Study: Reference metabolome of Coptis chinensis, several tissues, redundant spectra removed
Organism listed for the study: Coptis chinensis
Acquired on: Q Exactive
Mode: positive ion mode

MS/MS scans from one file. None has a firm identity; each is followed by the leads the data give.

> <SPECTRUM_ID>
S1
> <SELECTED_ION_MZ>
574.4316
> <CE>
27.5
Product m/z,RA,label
57.071,0.25,C4H9+
67.055,0.29,C5H7+
71.086,0.22,C5H11+
81.071,0.32,C6H9+
83.050,0.16,C5H7O+
85.102,0.17,C6H13+
95.086,0.27,C7H11+
109.101,0.20,C8H13+
111.044,0.47,C6H7O2+
135.117,0.21,C10H15+
153.127,0.37,C10H17O+
163.112,0.47,C11H15O+
181.122,0.56,C11H17O2+
191.106,0.25,C12H15O2+
227.128,0.24,C12H19O4+
283.154,0.49,C15H23O5+
313.273,0.29,C19H37O3+
539.394,1.00,C31H55O7+ (H2O + NH3 lost)
END
Ion formula probably C31H60NO8+.

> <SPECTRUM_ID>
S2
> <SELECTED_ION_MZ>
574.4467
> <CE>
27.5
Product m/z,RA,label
57.071,0.35,C4H9+
67.055,0.18,C5H7+
69.071,0.17,C5H9+
71.086,0.29,C5H11+
81.071,0.29,C6H9+
83.086,0.22,C6H11+
85.102,0.19,C6H13+
95.086,0.32,C7H11+
98.985,0.18,
109.102,0.18,C8H13+
111.045,0.16,C6H7O2+
137.060,1.00,C8H9O2+
155.011,0.22,
277.180,0.85,C17H25O3+
280.264,0.22,C18H34NO+
295.191,0.22,C17H27O4+
313.275,0.35,C19H37O3+
314.277,0.78,
END
Ion formula probably C35H60NO5+. Estimated probability 0.60.

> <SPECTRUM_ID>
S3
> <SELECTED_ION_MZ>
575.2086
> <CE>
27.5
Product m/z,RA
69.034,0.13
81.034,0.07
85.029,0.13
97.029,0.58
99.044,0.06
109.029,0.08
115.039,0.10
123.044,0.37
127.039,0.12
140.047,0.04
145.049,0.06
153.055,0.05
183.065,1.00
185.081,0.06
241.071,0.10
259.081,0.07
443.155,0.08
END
By mass alone: 153.055 C8H9O3+, 127.039 C6H7O3+, 123.044 C7H7O2+, 115.039 C5H7O3+, 109.029 C6H5O2+, 99.044 C5H7O2+, 97.029 C5H5O2+, 85.029 C4H5O2+. Ranked ion formulas (unconfirmed): C24H35N2O14+ 0.42. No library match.

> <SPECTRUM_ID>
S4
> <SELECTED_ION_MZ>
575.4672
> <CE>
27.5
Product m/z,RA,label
55.055,0.50,
67.055,0.70,C5H7+
69.071,0.42,C5H9+
79.055,0.37,C6H7+
81.071,1.00,C6H9+
83.086,0.41,C6H11+
93.070,0.58,C7H9+
95.086,0.81,C7H11+
97.102,0.52,C7H13+
107.086,0.48,C8H11+
109.102,0.43,C8H13+
119.086,0.48,C9H11+
121.101,0.42,C9H13+
125.096,0.33,C8H13O+
135.118,0.32,C10H15+
389.341,0.86,C26H45O2+ (C10H18O3 lost)
557.455,0.96,C36H61O4+ (H2O lost)
575.465,0.70,C36H63O5+ precursor
END
Ion formula probably C36H63O5+. Likely class: Glycerolipids. Estimated probability 0.86.

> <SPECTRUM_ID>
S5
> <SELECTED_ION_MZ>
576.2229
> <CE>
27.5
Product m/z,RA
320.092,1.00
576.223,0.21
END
Ranked ion formulas (unconfirmed): C32H34NO9+ 0.60. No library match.

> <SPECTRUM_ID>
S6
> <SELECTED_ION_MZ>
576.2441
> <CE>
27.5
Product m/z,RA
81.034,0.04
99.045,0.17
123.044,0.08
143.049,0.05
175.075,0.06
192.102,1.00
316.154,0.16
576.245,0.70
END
Ranked ion formulas (unconfirmed): C29H38NO11+ 0.86. Assuming C29H38NO11+: main product ions: 316.154 C18H22NO4+, 192.102 C11H14NO2+, 175.075 C11H11O2+, 143.049 C10H7O+, 123.044 C7H7O2+, 99.045 C5H7O2+, 81.034 C5H5O+. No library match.

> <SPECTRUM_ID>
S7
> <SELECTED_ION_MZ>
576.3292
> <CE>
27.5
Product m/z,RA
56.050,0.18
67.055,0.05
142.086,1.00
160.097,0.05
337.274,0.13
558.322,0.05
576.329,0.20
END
Ranked ion formulas (unconfirmed): C28H51NO9P+ 0.84. The first would be C28H50NO9P as [M+H]+. Assuming C28H51NO9P+: main product ions: 337.274 C21H37O3+, 160.097 C7H14NO3+, 142.086 C7H12NO2+, 67.055 C5H7+, 56.050 C3H6N+. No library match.

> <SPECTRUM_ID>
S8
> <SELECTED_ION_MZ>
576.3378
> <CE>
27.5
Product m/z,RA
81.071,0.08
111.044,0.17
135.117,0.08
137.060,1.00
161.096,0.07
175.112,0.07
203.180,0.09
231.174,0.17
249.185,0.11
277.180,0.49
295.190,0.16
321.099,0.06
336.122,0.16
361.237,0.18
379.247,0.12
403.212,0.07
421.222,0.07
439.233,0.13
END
By mass alone: 135.117 C10H15+, 111.044 C6H7O2+, 81.071 C6H9+. No formula scored well. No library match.
